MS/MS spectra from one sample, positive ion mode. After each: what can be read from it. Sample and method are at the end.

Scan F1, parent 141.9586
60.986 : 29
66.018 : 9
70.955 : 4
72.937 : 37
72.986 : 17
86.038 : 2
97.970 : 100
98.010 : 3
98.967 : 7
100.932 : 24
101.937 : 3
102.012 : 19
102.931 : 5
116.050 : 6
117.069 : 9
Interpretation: Likely inorganic or metal-containing ion. Confidence 0.80. Retention time: 451 s.

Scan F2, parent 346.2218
84.079 : 13
85.063 : 9
100.047 : 7
101.023 : 23 = C4H5O3+
102.090 : 14
136.061 : 16
144.067 : 6
184.095 : 7
189.073 : 7
190.075 : 6
191.965 : 3
206.050 : 4
206.103 : 20 = C8H16NO5+ (loss of C9H16O)
246.133 : 100 = C11H20NO5+ (loss of C6H12O)
246.198 : 3
246.857 : 5
247.138 : 14
259.985 : 4
266.728 : 2
272.149 : 8 = C13H22NO5+ (loss of C4H10O)
284.844 : 3
291.154 : 2
346.224 : 21 = C17H32NO6+ precursor
Interpretation: Ion formula probably C17H32NO6+. This spectrum alone may not be enough to confirm it. Confidence 0.55. Retention time: 442 s.

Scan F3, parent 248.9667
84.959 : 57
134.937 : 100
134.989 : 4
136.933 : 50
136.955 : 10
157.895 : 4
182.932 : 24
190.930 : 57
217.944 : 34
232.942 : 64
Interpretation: Likely inorganic or metal-containing ion. Confidence 0.65. Retention time: 446 s.

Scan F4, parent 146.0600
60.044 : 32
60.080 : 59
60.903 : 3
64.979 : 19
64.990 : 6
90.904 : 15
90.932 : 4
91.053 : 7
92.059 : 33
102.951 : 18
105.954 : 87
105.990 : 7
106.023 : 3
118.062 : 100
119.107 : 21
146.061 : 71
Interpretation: Ion formula probably C9H8NO+. Much of the strong signal is not assigned to this ion. Retention time: 446 s.

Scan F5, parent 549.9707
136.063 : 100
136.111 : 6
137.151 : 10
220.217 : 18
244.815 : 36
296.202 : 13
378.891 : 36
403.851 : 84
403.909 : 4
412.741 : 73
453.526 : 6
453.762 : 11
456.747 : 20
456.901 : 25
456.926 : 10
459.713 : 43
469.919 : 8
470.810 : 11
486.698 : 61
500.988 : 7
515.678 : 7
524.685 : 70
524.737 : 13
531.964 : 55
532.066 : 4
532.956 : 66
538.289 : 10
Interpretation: Likely inorganic or metal-containing ion. Confidence 0.65. Retention time: 438 s.

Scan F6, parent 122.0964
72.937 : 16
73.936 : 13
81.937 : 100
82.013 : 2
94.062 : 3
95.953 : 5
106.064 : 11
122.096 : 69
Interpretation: Ion formula probably C8H12N+. Much of the strong signal is not assigned to this ion. Retention time: 451 s.

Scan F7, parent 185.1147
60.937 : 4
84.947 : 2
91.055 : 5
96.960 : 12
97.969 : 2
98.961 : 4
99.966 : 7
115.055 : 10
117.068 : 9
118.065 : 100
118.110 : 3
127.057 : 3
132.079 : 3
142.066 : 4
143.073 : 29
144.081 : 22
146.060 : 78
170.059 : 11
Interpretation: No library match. No confident formula. Retention time: 445 s.

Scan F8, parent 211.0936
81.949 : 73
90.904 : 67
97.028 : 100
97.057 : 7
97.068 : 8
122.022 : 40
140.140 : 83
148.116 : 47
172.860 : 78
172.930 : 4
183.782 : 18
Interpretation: Ion formula probably C9H16NaO4+. Much of the strong signal is not assigned to this ion. Retention time: 443 s.

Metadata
Organism or sample type: Homo sapiens
Instrument: 6540 Q-TOF LC/MS
Sample: material: MAIT cells (CD161+ TCR Va7.2+), intracellular extract; time: 16 h; treatment: anti-CD3/CD28 antibodies
Dataset: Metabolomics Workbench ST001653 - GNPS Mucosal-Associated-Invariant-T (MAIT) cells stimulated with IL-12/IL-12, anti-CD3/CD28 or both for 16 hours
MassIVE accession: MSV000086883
